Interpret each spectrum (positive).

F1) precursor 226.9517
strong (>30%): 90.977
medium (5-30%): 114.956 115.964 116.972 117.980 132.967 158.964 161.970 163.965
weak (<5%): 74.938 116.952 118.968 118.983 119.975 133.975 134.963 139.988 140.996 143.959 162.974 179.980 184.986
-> Likely inorganic or metal-containing ion. (p = 0.80). RT 7.2 min.

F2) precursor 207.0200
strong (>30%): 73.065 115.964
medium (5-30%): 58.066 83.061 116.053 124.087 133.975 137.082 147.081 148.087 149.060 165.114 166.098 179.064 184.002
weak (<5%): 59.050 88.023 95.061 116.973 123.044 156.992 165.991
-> Formula: undetermined. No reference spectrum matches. RT 7.2 min.

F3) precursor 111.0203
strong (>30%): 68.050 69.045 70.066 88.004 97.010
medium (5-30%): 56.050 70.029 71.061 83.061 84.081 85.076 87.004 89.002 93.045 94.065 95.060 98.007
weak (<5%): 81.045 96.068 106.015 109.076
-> Formula: undetermined. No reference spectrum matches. RT 7.2 min.

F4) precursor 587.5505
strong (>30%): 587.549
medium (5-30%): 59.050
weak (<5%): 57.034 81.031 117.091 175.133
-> [M+Na]+ of C36H72N2O2; a weak lead is N-[2-(hexadecanoylamino)ethyl]octadecanamide, CCCCCCCCCCCCCCCCCC(=O)NCCNC(=O)CCCCCCCCCCCCCCC or something close to it. Another ion of the same compound would help confirm this. (p = 0.67). RT 7.2 min.
Peaks:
  587.549: precursor
  117.091: C6H13O2+
  81.031: C3H6NaO+
  59.050: C3H7O+
  57.034: C3H5O+

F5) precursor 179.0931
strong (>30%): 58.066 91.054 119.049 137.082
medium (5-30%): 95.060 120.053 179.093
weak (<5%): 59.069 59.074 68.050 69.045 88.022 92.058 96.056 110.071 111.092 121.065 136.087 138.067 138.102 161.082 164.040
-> Composition C8H11N4O+; not identified further. (p = 0.99). RT 7.2 min.
Peaks:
  179.093: precursor
  137.082: C6H9N4+ (C2H2O lost)
  95.060: C5H7N2+ (C3H4N2O lost)
  58.066: C3H8N+

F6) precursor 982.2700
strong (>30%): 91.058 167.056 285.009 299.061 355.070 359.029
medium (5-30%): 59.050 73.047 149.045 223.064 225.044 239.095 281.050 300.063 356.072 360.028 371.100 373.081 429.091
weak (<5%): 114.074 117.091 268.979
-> Likely siloxane background ion. (p = 0.95). RT 7.3 min.

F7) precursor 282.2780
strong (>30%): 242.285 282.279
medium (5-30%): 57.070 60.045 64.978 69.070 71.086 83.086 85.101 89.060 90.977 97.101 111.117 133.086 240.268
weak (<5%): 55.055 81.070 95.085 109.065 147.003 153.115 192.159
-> Best ion formula, uncertain: C18H36NO+. (p = 0.61). RT 7.3 min.
Possible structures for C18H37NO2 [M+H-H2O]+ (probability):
  N-[(2S,3R)-3-hydroxyhexadecan-2-yl]acetamide, CCCCCCCCCCCCCC(O)C(C)NC(C)=O (0.13)
  N-(16-hydroxyhexadecyl)acetamide, CC(=O)NCCCCCCCCCCCCCCCCO (0.05)
  N-(1-hydroxyhexadecan-2-yl)acetamide, CCCCCCCCCCCCCCC(CO)NC(C)=O (0.03)
  none of these (0.79)
Peaks:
  282.279: precursor
  240.268: C16H34N+ (C2H2O lost)
  111.117: C8H15+
  97.101: C7H13+
  85.101: C6H13+
  83.086: C6H11+
  71.086: C5H11+
  69.070: C5H9+
  60.045: C2H6NO+
  57.070: C4H9+

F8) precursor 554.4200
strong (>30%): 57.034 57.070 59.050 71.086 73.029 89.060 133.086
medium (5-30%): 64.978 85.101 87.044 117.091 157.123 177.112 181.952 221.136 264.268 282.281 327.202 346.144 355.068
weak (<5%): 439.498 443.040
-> Small ions: 157.123 C9H17O2+, 133.086 C6H13O3+, 117.091 C6H13O2+, 89.060 C4H9O2+, 87.044 C4H7O2+, 85.101 C6H13+, 73.029 C3H5O2+, 71.086 C5H11+, 59.050 C3H7O+, 57.070 C4H9+, 57.034 C3H5O+. Often a marker: 133.086 (polyethylene glycol unit), 89.060 (polyethylene glycol unit); isomers are possible. Formula: undetermined. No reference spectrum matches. RT 7.3 min.

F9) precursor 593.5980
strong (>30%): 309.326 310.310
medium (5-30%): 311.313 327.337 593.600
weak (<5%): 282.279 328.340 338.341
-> Likely CCCCCCCCCCCCCCCCCC(=O)NCCNC(=O)CCCCCCCCCCCCCCCCC or a close isomer (C38H76N2O2, [M+H]+). Class: Fatty Acyls. (p = 0.75). RT 7.3 min.
Possible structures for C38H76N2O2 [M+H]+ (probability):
  CCCCCCCCCCCCCCCCCC(=O)NCCNC(=O)CCCCCCCCCCCCCCCCC (0.75)
  none of these (0.25)
Peaks:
  593.600: precursor
  327.337: C20H43N2O+
  310.310: C20H40NO+
  309.326: C20H41N2+

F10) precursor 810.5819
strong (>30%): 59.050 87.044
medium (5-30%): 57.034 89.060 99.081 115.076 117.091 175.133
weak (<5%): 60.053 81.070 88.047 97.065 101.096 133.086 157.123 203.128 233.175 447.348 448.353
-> Small ions: 117.091 C6H13O2+, 115.076 C6H11O2+, 99.081 C6H11O+, 89.060 C4H9O2+, 87.044 C4H7O2+, 59.050 C3H7O+, 57.034 C3H5O+. Formula: undetermined. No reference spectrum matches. RT 7.3 min.

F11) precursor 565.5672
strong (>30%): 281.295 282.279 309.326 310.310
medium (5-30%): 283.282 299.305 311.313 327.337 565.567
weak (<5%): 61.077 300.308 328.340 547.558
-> Likely N-[2-(hexadecanoylamino)ethyl]octadecanamide, CCCCCCCCCCCCCCCCCC(=O)NCCNC(=O)CCCCCCCCCCCCCCC or a close isomer (C36H72N2O2, [M+H]+). Class: Fatty Acyls. (p = 0.73). RT 7.4 min.
Possible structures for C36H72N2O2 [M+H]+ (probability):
  N-[2-(hexadecanoylamino)ethyl]octadecanamide, CCCCCCCCCCCCCCCCCC(=O)NCCNC(=O)CCCCCCCCCCCCCCC (0.73)
  none of these (0.27)
Peaks:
  565.567: precursor
  327.337: C20H43N2O+
  309.326: C20H41N2+
  299.305: C18H39N2O+
  282.279: C18H36NO+
  281.295: C18H37N2+

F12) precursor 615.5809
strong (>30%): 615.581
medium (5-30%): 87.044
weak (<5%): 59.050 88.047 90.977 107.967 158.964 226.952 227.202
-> Likely inorganic or metal-containing ion. A better scan would help confirm this. (p = 0.78). RT 7.4 min.

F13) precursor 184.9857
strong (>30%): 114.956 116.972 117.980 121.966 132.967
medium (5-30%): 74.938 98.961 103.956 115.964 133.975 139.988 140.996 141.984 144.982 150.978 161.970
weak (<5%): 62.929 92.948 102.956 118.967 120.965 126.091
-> Likely inorganic or metal-containing ion. (p = 0.80). RT 7.4 min.

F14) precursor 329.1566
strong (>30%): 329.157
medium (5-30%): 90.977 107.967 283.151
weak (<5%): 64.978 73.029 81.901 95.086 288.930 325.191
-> Best ion formula, uncertain: C14H26NaO7+. Another ion of the same compound would help confirm this. RT 7.5 min.

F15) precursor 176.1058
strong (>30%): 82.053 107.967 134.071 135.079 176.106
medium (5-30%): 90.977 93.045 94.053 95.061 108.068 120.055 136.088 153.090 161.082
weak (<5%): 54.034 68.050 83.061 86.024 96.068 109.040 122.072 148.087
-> Small ions: 161.082 C8H9N4+, 134.071 C7H8N3+, 120.055 C6H6N3+. Formula: undetermined. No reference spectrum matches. RT 7.5 min.

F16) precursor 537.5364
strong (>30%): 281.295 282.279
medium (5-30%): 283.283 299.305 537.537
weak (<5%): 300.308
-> [M+H]+ of C34H68N2O2; a weak lead is N-[2-(hexadecanoylamino)ethyl]hexadecanamide, CCCCCCCCCCCCCCCC(=O)NCCNC(=O)CCCCCCCCCCCCCCC or something close to it. Class: Fatty Acyls. (p = 0.68). RT 7.5 min.
Possible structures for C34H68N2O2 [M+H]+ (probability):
  N-[2-(hexadecanoylamino)ethyl]hexadecanamide, CCCCCCCCCCCCCCCC(=O)NCCNC(=O)CCCCCCCCCCCCCCC (0.68)
  none of these (0.32)
Peaks:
  537.537: precursor
  299.305: C18H39N2O+
  282.279: C18H36NO+
  281.295: C18H37N2+

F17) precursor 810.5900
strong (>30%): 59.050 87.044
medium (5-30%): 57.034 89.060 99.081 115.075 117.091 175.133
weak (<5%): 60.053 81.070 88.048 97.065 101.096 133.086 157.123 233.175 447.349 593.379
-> Best ion formula, uncertain: C44H84NNaO8P+. What was isolated is the M+2 isotope of that ion. (p = 0.52). RT 7.6 min.

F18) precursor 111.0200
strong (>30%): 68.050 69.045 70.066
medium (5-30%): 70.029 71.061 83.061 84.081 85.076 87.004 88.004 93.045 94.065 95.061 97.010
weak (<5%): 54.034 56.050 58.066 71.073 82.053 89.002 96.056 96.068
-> Formula: undetermined. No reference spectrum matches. RT 7.6 min.

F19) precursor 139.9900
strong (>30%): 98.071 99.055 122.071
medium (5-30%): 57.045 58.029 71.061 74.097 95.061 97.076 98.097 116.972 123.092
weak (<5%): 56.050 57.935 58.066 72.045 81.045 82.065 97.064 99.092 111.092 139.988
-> Likely inorganic or metal-containing ion. A better scan would help confirm this. (p = 0.64). RT 7.6 min.

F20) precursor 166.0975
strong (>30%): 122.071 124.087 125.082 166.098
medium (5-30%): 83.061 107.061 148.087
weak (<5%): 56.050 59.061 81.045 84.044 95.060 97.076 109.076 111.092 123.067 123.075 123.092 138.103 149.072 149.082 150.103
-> C8H12N3O+; most likely C8H11N3O as [M+H]+. No structure assigned. (p = 0.87). RT 7.6 min.
Possible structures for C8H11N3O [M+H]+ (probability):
  N-[(2-methylpyrimidin-4-yl)methyl]acetamide, CC(=O)NCc1ccnc(C)n1 (0.05)
  CC(=O)Cc1cnc(C)nc1N (in silico) (0.05)
  Cc1ncc(CCC=O)c(N)n1 (in silico) (0.03)
  none of these (0.87)
Peaks:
  166.098: precursor
  148.087: C8H10N3+ (H2O lost)
  124.087: C6H10N3+ (C2H2O lost)
  122.071: C6H8N3+ (C2H4O lost)
  107.061: C6H7N2+ (C2H5NO lost)
  83.061: C4H7N2+ (C4H5NO lost)

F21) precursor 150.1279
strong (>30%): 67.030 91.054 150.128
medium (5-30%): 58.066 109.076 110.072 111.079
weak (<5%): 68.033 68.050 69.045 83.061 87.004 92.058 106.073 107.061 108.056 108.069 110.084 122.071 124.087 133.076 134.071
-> Composition C10H16N+; not identified further. RT 7.6 min.

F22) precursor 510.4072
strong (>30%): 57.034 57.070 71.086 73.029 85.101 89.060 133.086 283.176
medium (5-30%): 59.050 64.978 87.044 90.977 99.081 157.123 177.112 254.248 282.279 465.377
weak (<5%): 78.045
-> Small ions: 157.123 C9H17O2+, 133.086 C6H13O3+, 99.081 C6H11O+, 89.060 C4H9O2+, 87.044 C4H7O2+, 85.101 C6H13+, 73.029 C3H5O2+, 71.086 C5H11+, 59.050 C3H7O+, 57.070 C4H9+, 57.034 C3H5O+. Often a marker: 133.086 (polyethylene glycol unit), 89.060 (polyethylene glycol unit); isomers are possible. Formula: undetermined. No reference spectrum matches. RT 7.6 min.

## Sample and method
Species: Homo sapiens
MS platform: Q Exactive
Run type: standard
Method: C18 positive ESI, Q Exactive
Material: standard mix of compounds
Data set: Amerindians UrbanizationGradient
Repository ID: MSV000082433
